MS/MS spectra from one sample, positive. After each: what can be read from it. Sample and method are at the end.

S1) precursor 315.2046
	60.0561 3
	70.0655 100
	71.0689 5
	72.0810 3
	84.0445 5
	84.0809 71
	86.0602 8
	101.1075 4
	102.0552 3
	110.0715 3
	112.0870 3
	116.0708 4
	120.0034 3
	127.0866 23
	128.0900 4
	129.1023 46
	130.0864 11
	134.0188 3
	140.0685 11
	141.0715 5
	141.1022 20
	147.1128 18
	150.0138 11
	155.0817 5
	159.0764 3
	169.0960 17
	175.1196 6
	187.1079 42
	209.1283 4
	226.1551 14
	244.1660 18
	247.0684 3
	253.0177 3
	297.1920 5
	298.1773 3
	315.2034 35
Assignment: [M+H]+ of C14H26N4O4; probably alanylprolyllysine, CC(N)C(=O)N1CCCC1C(=O)NC(CCCCN)C(=O)O or a near isomer. Class: Polypeptides. Retention time: 37 s.
Assigned peaks: 315.2034: precursor; 297.1920: C14H25N4O3+ (H2O lost); 244.1660: C11H22N3O3+ (C3H5NO lost); 226.1551: C11H20N3O2+ (C3H7NO2 lost); 187.1079: C8H15N2O3+; 175.1196: C6H15N4O2+; 155.0817: C7H11N2O2+; 147.1128: C6H15N2O2+; 141.1022: C7H13N2O+; 140.0685: C5H8N4O+•; 130.0864: C6H12NO2+; 129.1023: C6H13N2O+; 127.0866: C6H11N2O+; 101.1075: C5H13N2+; 86.0602: C4H8NO+; 84.0809: C5H10N+; 84.0445: C4H6NO+; 70.0655: C4H8N+

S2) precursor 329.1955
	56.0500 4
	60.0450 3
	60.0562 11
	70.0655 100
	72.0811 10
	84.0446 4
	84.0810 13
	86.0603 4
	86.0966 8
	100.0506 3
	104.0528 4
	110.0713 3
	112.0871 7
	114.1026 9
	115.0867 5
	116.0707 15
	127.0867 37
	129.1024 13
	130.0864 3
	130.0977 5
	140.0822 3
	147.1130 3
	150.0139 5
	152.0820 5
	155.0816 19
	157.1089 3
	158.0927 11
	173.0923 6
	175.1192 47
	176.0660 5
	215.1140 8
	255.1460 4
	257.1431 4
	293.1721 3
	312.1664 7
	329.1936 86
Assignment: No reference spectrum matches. No formula scored well. By mass alone: 158.0927 C6H12N3O2+, 155.0816 C7H11N2O2+, 152.0820 C7H10N3O+, 129.1024 C6H13N2O+, 127.0867 C6H11N2O+, 116.0707 C5H10NO2+, 114.1026 C5H12N3+, 112.0871 C5H10N3+, 86.0966 C5H12N+, 84.0810 C5H10N+, 72.0811 C4H10N+, 70.0655 C4H8N+. Often a marker: 70.0655 (proline immonium); isomers are possible. Retention time: 38 s.

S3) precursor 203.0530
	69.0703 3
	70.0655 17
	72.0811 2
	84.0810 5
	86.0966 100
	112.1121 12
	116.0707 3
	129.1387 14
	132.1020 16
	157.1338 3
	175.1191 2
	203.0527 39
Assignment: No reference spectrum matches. No formula scored well. Retention time: 38 s.

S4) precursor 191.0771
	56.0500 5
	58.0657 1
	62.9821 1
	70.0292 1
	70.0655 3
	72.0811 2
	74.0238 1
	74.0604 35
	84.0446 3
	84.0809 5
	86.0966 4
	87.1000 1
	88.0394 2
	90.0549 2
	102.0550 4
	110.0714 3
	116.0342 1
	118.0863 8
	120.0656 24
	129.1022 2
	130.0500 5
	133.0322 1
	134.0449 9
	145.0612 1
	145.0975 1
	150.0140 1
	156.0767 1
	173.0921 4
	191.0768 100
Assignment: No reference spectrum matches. Ranked ion formulas (unconfirmed): C5H11N4O4+ (score 0.54, explains 79%). Top candidate: [M+H]+ of C5H10N4O4. If C5H11N4O4+: assigned ions: 134.0449 C4H8NO4+, 120.0656 C4H10NO3+, 116.0342 C4H6NO3+, 102.0550 C4H8NO2+, 90.0549 C3H8NO2+, 88.0394 C3H6NO2+, 84.0446 C4H6NO+, 74.0604 C3H8NO+, 72.0811 C4H10N+, 70.0655 C4H8N+, 56.0500 C3H6N+. Retention time: 38 s.

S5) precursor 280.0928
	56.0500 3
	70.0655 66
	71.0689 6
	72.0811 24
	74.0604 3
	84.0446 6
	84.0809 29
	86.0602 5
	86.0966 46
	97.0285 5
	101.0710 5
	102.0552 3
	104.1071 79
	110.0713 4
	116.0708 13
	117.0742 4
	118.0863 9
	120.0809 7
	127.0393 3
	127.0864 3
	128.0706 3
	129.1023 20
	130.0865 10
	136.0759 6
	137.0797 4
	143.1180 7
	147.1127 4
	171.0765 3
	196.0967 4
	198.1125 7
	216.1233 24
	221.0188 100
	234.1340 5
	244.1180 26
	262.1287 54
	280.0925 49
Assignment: Tentatively Glycero-3-phosphocholine, C[N+](C)(C)CCOP(=O)([O-])OCC(O)CO (C8H20NO6P, [M+Na]+). Class: Glycerophospholipids. Retention time: 38 s.
Candidates for C8H20NO6P [M+Na]+, with the chance of each: Glycero-3-phosphocholine, C[N+](C)(C)CCOP(=O)([O-])OCC(O)CO 0.68; beta-glycerylphosphocholine, C[N+](C)(C)CCOP(=O)([O-])OC(CO)CO 0.08; not listed 0.24
Assigned peaks: 280.0925: precursor; 221.0188: C5H11NaO6P+ (C3H9N lost); 136.0759: C8H10NO+; 130.0865: C6H12NO2+; 120.0809: C8H10N+; 118.0863: C5H12NO2+; 116.0708: C5H10NO2+; 104.1071: C5H14NO+; 97.0285: C5H5O2+; 86.0966: C5H12N+; 86.0602: C4H8NO+; 84.0809: C5H10N+; 84.0446: C4H6NO+; 72.0811: C4H10N+; 70.0655: C4H8N+

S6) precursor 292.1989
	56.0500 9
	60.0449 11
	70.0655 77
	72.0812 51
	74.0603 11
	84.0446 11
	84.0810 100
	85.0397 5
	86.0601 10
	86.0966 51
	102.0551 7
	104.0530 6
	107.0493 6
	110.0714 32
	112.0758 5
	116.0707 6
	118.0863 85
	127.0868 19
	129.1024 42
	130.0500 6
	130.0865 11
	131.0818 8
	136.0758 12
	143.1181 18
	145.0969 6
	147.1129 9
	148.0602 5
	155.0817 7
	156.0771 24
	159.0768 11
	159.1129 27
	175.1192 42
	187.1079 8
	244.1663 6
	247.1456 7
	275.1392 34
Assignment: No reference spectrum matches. No formula scored well. By mass alone: 159.1129 C7H15N2O2+, 159.0768 C6H11N2O3+, 156.0771 C6H10N3O2+, 155.0817 C7H11N2O2+, 147.1129 C6H15N2O2+, 145.0969 C6H13N2O2+, 143.1181 C7H15N2O+, 131.0818 C5H11N2O2+, 130.0865 C6H12NO2+, 129.1024 C6H13N2O+, 127.0868 C6H11N2O+, 118.0863 C5H12NO2+, 116.0707 C5H10NO2+, 110.0714 C5H8N3+, 102.0551 C4H8NO2+, 86.0966 C5H12N+, 86.0601 C4H8NO+, 85.0397 C3H5N2O+, 84.0810 C5H10N+, 84.0446 C4H6NO+, 74.0603 C3H8NO+, 72.0812 C4H10N+, 70.0655 C4H8N+, 60.0449 C2H6NO+, 56.0500 C3H6N+. Often a marker: 110.0714 (histidine immonium), 86.0966 (leucine or isoleucine immonium), 84.0810 (lysine or pipecolate immonium); isomers are possible. Retention time: 38 s.

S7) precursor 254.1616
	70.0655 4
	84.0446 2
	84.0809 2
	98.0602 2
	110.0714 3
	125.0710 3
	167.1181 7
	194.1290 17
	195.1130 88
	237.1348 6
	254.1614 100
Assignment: Tentatively Verpacamide A, NC(N)=NCCCC1NC(=O)C2CCCN2C1=O or a related isomer (C11H19N5O2, [M+H]+). Class: Carboxylic acids and derivatives. Retention time: 41 s.
Candidates for C11H19N5O2 [M+H]+, with the chance of each: Verpacamide A, NC(N)=NCCCC1NC(=O)C2CCCN2C1=O 0.60; not listed 0.40
Assigned peaks: 254.1614: precursor; 237.1348: C11H17N4O2+ (NH3 lost); 195.1130: C10H15N2O2+ (CH5N3 lost); 194.1290: C10H16N3O+ (CH4N2O lost); 167.1181: C9H15N2O+ (C2H5N3O lost); 70.0655: C4H8N+

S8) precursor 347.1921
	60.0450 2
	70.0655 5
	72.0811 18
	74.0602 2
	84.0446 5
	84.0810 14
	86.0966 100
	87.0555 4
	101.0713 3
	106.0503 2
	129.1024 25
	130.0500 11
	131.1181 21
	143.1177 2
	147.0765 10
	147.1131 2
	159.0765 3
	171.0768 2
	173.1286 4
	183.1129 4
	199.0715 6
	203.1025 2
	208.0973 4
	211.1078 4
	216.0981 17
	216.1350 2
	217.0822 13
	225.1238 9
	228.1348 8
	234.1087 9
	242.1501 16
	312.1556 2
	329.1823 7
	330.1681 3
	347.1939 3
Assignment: Tentatively Ile-Gln-Ser, CCC(C)C(N)C(=O)NC(CCC(N)=O)C(=O)NC(CO)C(=O)O or a related isomer (C14H26N4O6, [M+H]+). Class: Polypeptides. Retention time: 41 s.
Candidates for C14H26N4O6 [M+H]+, with the chance of each: Ile-Gln-Ser, CCC(C)C(N)C(=O)NC(CCC(N)=O)C(=O)NC(CO)C(=O)O 0.20; Leu-Gln-Ser, CC(C)CC(N)C(=O)NC(CCC(N)=O)C(=O)NC(CO)C(=O)O 0.12; not listed 0.68
Assigned peaks: 347.1939: precursor; 329.1823: C14H25N4O5+ (H2O lost); 242.1501: C11H20N3O3+; 234.1087: C8H16N3O5+; 228.1348: C10H18N3O3+; 225.1238: C11H17N2O3+; 217.0822: C8H13N2O5+; 216.0981: C8H14N3O4+; 208.0973: C11H14NO3+; 199.0715: C8H11N2O4+; 173.1286: C8H17N2O2+; 147.0765: C5H11N2O3+; 131.1181: C6H15N2O+; 130.0500: C5H8NO3+; 129.1024: C6H13N2O+; 86.0966: C5H12N+; 84.0810: C5H10N+; 84.0446: C4H6NO+; 72.0811: C4H10N+; 70.0655: C4H8N+

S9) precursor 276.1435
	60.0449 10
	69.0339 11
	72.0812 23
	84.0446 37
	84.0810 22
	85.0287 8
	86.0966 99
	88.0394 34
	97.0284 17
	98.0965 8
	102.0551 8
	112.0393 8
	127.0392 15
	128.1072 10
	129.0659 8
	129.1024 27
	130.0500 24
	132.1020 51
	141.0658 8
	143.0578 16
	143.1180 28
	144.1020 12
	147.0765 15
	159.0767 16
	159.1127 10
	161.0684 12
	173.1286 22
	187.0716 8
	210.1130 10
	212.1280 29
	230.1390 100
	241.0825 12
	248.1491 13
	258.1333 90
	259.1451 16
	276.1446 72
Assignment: The ion is C11H19N5NaO2+. Class: Carboxylic acids and derivatives. Another ion of the same compound would help confirm this. Retention time: 42 s.
Assigned peaks: 276.1446: precursor; 258.1333: C11H17N5NaO+ (H2O lost); 248.1491: C10H19N5NaO+ (CO lost); 173.1286: C8H17N2O2+; 161.0684: C7H10N2NaO+; 159.1127: C7H15N2O2+; 159.0767: C7H10N3Na+•; 144.1020: C7H14NO2+; 143.1180: C7H15N2O+; 143.0578: C7H8N2Na+; 141.0658: C6H9N2O2+; 132.1020: C6H14NO2+; 130.0500: C6H7N2Na+•; 129.1024: C6H13N2O+; 129.0659: C5H9N2O2+; 128.1072: C7H14NO+; 127.0392: C7H6NNa+•; 112.0393: C5H6NO2+; 102.0551: C4H8NO2+; 98.0965: C6H12N+; 97.0284: C5H5O2+; 88.0394: C3H6NO2+; 86.0966: C5H12N+; 85.0287: C4H5O2+; 84.0810: C5H10N+; 84.0446: C4H6NO+; 72.0812: C4H10N+; 69.0339: C4H5O+; 60.0449: C2H6NO+

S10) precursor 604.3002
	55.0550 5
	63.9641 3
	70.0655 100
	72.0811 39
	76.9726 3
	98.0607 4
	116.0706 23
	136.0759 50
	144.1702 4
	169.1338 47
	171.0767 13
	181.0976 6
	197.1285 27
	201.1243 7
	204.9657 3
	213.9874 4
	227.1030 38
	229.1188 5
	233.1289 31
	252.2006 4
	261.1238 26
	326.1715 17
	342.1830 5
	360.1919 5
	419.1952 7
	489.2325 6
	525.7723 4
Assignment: [M+H]+ of C29H41N5O9; probably beta-casochemotide-1, CC(C)C(NC(=O)C1CCCN1C(=O)C(N)Cc1ccc(O)cc1)C(=O)NC(CCC(=O)O)C(=O)N1CCCC1C(=O)O or a near isomer. Class: Polypeptides. Retention time: 44 s.
Candidates for C29H41N5O9 [M+H]+, with the chance of each: beta-casochemotide-1, CC(C)C(NC(=O)C1CCCN1C(=O)C(N)Cc1ccc(O)cc1)C(=O)NC(CCC(=O)O)C(=O)N1CCCC1C(=O)O 0.76; not listed 0.24
Assigned peaks: 360.1919: C19H26N3O4+; 326.1715: C15H24N3O5+; 261.1238: C14H17N2O3+; 233.1289: C13H17N2O2+; 229.1188: C10H17N2O4+; 227.1030: C10H15N2O4+; 201.1243: C9H17N2O3+; 197.1285: C10H17N2O2+; 181.0976: C9H13N2O2+; 171.0767: C7H11N2O3+; 169.1338: C9H17N2O+; 136.0759: C8H10NO+; 116.0706: C5H10NO2+; 98.0607: C5H8NO+; 72.0811: C4H10N+; 70.0655: C4H8N+; 55.0550: C4H7+

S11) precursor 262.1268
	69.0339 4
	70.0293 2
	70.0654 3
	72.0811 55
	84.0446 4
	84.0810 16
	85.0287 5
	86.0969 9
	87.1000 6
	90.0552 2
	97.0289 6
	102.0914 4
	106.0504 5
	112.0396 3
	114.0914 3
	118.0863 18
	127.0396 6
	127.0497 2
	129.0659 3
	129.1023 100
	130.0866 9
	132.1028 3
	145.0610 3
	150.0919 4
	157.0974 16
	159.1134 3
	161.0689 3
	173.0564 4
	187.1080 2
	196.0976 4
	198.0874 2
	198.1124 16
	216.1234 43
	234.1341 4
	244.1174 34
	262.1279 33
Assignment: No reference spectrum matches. No formula scored well. By mass alone: 157.0974 C7H13N2O2+, 129.1023 C6H13N2O+, 118.0863 C5H12NO2+, 106.0504 C3H8NO3+, 86.0969 C5H12N+, 84.0810 C5H10N+, 72.0811 C4H10N+. Often a marker: 84.0810 (lysine or pipecolate immonium); isomers are possible. Retention time: 47 s.

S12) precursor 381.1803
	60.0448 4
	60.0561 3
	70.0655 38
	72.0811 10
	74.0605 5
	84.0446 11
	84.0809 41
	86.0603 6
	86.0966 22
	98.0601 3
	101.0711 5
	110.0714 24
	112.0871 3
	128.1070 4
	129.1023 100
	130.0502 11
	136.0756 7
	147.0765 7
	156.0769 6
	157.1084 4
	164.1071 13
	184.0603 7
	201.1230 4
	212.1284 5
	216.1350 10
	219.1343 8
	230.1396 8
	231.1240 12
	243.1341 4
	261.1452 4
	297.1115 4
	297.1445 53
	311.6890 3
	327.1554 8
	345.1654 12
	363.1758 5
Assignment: Best ion formula, uncertain: C14H29N4O6S+. Retention time: 50 s.
Candidates for C14H28N4O6S [M+H]+, with the chance of each: CS(=O)CCC(NC(=O)C(CCCCN)NC(=O)C(N)CO)C(=O)O (in silico) 0.09; CS(=O)CCC(N)C(=O)NC(CCCCN)C(=O)NC(CO)C(=O)O (in silico) 0.04; not listed 0.87
Assigned peaks: 297.1445: C14H21N2O5+ (H8N2OS lost); 297.1115: C10H21N2O6S+ (C4H8N2 lost); 261.1452: C11H21N2O5+; 243.1341: C11H19N2O4+; 231.1240: C12H15N4O+; 230.1396: C11H20NO4+; 219.1343: C9H19N2O4+; 216.1350: C9H18N3O3+; 212.1284: C11H18NO3+; 201.1230: C9H17N2O3+; 184.0603: C8H10NO4+; 164.1071: C10H14NO+; 156.0769: C6H10N3O2+; 147.0765: C5H11N2O3+; 136.0756: C8H10NO+; 130.0502: C5H8NO3+; 129.1023: C6H13N2O+; 128.1070: C7H14NO+; 110.0714: C5H8N3+; 101.0711: C4H9N2O+; 86.0966: C5H12N+; 86.0603: C4H8NO+; 84.0809: C5H10N+; 84.0446: C4H6NO+; 74.0605: C3H8NO+; 72.0811: C4H10N+; 70.0655: C4H8N+

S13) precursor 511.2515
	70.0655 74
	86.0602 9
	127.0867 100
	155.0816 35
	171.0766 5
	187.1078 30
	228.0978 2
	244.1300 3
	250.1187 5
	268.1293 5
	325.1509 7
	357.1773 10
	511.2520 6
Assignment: Tentatively CC(NC(=O)C1CCCN1C(=O)CNC(=O)C1CC(O)CN1C(=O)C1CCCN1C(=O)CN)C(=O)O or a related isomer (C22H34N6O8, [M+H]+). Class: Polypeptides. Retention time: 54 s.
Candidates for C22H34N6O8 [M+H]+, with the chance of each: CC(NC(=O)C1CCCN1C(=O)CNC(=O)C1CC(O)CN1C(=O)C1CCCN1C(=O)CN)C(=O)O 0.65; not listed 0.35
Assigned peaks: 511.2520: precursor; 357.1773: C15H25N4O6+; 325.1509: C14H21N4O5+; 268.1293: C12H18N3O4+; 250.1187: C12H16N3O3+; 187.1078: C8H15N2O3+; 171.0766: C7H11N2O3+; 155.0816: C7H11N2O2+; 127.0867: C6H11N2O+; 86.0602: C4H8NO+; 70.0655: C4H8N+

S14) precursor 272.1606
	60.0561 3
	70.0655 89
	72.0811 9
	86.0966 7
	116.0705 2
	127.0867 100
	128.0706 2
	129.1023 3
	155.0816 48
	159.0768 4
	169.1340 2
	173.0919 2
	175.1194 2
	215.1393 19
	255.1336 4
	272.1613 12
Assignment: Tentatively Gly-Pro-Val, CC(C)C(NC(=O)C1CCCN1C(=O)CN)C(=O)O or a related isomer (C12H21N3O4, [M+H]+). Class: Polypeptides. Retention time: 54 s.
Candidates for C12H21N3O4 [M+H]+, with the chance of each: Gly-Pro-Val, CC(C)C(NC(=O)C1CCCN1C(=O)CN)C(=O)O 0.68; not listed 0.32
Assigned peaks: 272.1613: precursor; 255.1336: C12H19N2O4+ (NH3 lost); 215.1393: C10H19N2O3+ (C2H3NO lost); 155.0816: C7H11N2O2+; 127.0867: C6H11N2O+; 86.0966: C5H12N+; 72.0811: C4H10N+; 70.0655: C4H8N+

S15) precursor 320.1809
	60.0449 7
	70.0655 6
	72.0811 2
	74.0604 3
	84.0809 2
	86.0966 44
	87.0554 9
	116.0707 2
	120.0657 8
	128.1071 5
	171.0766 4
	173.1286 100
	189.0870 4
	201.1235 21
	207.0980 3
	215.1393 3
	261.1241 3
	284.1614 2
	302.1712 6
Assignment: Likely formula C13H25N3O6 ([M+H]+, ion C13H26N3O6+). Retention time: 54 s.
Candidates for C13H25N3O6 [M+H]+, with the chance of each: Ser-Ile-Thr, CCC(C)C(NC(=O)C(N)CO)C(=O)NC(C(=O)O)C(C)O 0.30; Ser-Leu-Thr, CC(C)CC(NC(=O)C(N)CO)C(=O)NC(C(=O)O)C(C)O 0.07; not listed 0.63
Assigned peaks: 302.1712: C13H24N3O5+ (H2O lost); 201.1235: C9H17N2O3+; 189.0870: C7H13N2O4+; 173.1286: C8H17N2O2+; 171.0766: C7H11N2O3+; 128.1071: C7H14NO+; 120.0657: C4H10NO3+; 87.0554: C3H7N2O+; 86.0966: C5H12N+; 70.0655: C4H8N+; 60.0449: C2H6NO+

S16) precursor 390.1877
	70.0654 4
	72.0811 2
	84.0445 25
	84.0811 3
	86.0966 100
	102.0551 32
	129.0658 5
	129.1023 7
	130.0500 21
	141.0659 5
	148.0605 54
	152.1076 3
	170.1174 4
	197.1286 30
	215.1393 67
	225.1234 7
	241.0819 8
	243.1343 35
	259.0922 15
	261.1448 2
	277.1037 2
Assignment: Tentatively Leu-Glu-Glu, CC(C)CC(N)C(=O)NC(CCC(=O)O)C(=O)NC(CCC(=O)O)C(=O)O or a related isomer (C16H27N3O8, [M+H]+). Class: Polypeptides. Retention time: 58 s.
Candidates for C16H27N3O8 [M+H]+, with the chance of each: Leu-Glu-Glu, CC(C)CC(N)C(=O)NC(CCC(=O)O)C(=O)NC(CCC(=O)O)C(=O)O 0.40; Ile-Glu-Glu, CCC(C)C(N)C(=O)NC(CCC(=O)O)C(=O)NC(CCC(=O)O)C(=O)O 0.06; not listed 0.54
Assigned peaks: 259.0922: C10H15N2O6+; 243.1343: C11H19N2O4+; 241.0819: C10H13N2O5+; 225.1234: C11H17N2O3+; 215.1393: C10H19N2O3+; 197.1286: C10H17N2O2+; 148.0605: C5H10NO4+; 141.0659: C6H9N2O2+; 130.0500: C5H8NO3+; 129.1023: C6H13N2O+; 129.0658: C5H9N2O2+; 102.0551: C4H8NO2+; 86.0966: C5H12N+; 84.0445: C4H6NO+; 70.0654: C4H8N+

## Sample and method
Acquired on: Q Exactive
Preparation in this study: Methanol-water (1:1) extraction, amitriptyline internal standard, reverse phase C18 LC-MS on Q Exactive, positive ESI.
This injection: method: C18 reverse phase, positive ESI, Q Exactive; time: 24 h; setting: anaerobic; medium: diluted BHI; extract: methanol-water (1:1); run type: medium control; treatment: IQ
Project: Bacteroides thetaiotaomicron
